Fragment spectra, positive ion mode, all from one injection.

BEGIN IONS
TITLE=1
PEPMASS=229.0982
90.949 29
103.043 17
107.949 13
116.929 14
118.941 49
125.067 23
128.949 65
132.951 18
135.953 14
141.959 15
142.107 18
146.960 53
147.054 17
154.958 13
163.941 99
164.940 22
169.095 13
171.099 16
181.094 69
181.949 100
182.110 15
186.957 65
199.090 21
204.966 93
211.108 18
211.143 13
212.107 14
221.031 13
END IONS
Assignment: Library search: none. No formula scored well. Mass differences fit CH4S to 181.094. RT 10.7 min.

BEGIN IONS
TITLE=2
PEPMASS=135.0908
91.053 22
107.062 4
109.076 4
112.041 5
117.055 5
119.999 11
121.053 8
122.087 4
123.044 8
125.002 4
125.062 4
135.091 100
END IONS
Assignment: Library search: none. No formula scored well. By mass alone: 109.076 C6H9N2+. RT 10.7 min.

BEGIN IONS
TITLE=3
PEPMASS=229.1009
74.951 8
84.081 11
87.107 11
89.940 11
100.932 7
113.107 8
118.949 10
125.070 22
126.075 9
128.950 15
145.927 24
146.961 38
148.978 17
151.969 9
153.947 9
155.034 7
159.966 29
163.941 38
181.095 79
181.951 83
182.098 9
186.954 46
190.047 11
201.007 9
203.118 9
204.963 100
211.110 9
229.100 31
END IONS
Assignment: Ion formula probably C10H17N2O2S+. The call may need more than this one scan. Some main peaks are unassigned, so the spectrum may be mixed. RT 10.7 min.

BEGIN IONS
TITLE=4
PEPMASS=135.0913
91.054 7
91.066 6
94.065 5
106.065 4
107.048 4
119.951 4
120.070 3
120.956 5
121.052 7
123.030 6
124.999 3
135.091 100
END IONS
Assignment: Ion formula probably C8H11N2+. This ion alone may not settle the call. RT 10.7 min.

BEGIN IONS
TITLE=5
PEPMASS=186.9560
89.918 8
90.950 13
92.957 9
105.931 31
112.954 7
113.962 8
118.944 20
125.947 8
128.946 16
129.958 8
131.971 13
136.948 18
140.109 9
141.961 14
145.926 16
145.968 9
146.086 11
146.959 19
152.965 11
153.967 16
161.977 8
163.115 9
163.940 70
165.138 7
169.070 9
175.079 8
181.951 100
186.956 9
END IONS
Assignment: Ion formula probably C4H5Cl2O4+. This scan alone may not settle the call. Some main peaks are unassigned, so the spectrum may be mixed. RT 10.7 min.

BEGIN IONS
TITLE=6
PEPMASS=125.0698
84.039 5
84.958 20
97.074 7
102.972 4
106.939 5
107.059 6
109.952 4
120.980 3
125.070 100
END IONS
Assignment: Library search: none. No formula scored well. Mass differences fit H2O to 107.059, CO to 97.074. RT 10.7 min.

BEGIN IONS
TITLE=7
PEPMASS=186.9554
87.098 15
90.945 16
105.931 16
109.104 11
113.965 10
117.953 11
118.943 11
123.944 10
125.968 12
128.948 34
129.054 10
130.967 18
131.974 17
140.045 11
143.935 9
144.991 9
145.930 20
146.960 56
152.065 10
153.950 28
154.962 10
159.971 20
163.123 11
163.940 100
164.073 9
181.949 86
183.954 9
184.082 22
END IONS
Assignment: Ion formula probably C4H5Cl2O4+. This scan alone may not settle the call. Some main peaks are unassigned, so the spectrum may be mixed. RT 10.7 min.

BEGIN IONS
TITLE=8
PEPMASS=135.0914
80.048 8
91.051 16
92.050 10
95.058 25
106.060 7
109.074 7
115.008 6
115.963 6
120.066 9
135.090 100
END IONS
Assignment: Ion formula probably C8H11N2+. RT 10.7 min.

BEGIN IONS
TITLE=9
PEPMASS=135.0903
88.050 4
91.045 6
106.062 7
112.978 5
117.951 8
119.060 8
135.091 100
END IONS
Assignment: Ion formula probably C8H11N2+. This scan alone may not settle the call. RT 10.8 min.

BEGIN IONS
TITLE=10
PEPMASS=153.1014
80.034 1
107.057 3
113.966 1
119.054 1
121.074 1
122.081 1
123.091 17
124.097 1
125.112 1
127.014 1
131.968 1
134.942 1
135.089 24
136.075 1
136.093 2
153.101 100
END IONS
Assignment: Ion formula C8H13N2O+; adduct and structure open. This scan alone may not settle the call. RT 10.8 min.

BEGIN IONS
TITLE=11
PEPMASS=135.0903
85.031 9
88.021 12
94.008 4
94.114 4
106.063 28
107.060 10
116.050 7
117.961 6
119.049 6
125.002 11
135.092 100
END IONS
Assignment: Ion formula probably C8H11N2+. This scan alone may not settle the call. RT 10.8 min.

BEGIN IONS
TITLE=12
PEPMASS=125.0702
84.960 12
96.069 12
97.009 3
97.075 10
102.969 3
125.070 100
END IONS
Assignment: Ion formula probably C6H9N2O+. The call may need more than this one scan. RT 10.8 min.
Annotated peaks: 125.070 = precursor; 97.075 = C5H9N2+ (loss of CO)
Chance of each structure for C6H8N2O [M+H]+: 2,4-diaminophenol, Nc1ccc(O)c(N)c1 (0.13); something else (0.87)

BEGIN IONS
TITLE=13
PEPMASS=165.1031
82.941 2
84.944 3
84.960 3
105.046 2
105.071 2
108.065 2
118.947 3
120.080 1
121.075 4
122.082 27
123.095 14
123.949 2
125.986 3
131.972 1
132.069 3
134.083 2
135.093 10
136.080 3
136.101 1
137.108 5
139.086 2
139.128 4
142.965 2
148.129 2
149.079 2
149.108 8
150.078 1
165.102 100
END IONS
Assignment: Ion formula probably C9H13N2O+. RT 10.9 min.
Annotated peaks: 165.102 = precursor; 139.086 = C7H11N2O+ (loss of C2H2); 137.108 = C8H13N2+ (loss of CO); 135.093 = C8H11N2+ (loss of CH2O); 121.075 = C7H9N2+ (loss of C2H4O); 120.080 = C8H10N+ (loss of CH3NO); 105.071 = C8H9+ (loss of CH4N2O); 105.046 = C6H5N2+ (loss of C3H8O)

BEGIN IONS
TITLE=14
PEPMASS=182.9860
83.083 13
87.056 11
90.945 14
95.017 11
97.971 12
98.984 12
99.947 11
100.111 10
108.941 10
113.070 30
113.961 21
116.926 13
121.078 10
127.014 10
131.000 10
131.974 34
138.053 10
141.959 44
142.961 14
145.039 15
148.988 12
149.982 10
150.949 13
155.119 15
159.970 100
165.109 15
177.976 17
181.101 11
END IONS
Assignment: Likely inorganic or metal-containing ion. This scan alone may not settle the call. RT 10.9 min.

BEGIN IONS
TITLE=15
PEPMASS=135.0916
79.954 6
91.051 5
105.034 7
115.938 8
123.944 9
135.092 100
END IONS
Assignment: Ion formula C8H11N2+; adduct and structure open. This scan alone may not settle the call. RT 10.9 min.

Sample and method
Species named by the depositors: Escherichia coli
MS platform: maXis 4G
Preparation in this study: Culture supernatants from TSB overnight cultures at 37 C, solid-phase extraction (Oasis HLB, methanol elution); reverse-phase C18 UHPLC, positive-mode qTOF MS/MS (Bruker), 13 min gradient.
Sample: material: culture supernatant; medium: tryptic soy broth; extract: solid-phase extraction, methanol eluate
Data set: AMG Bloom Attack
Keywords: bacteria, cultures, bloom
MassIVE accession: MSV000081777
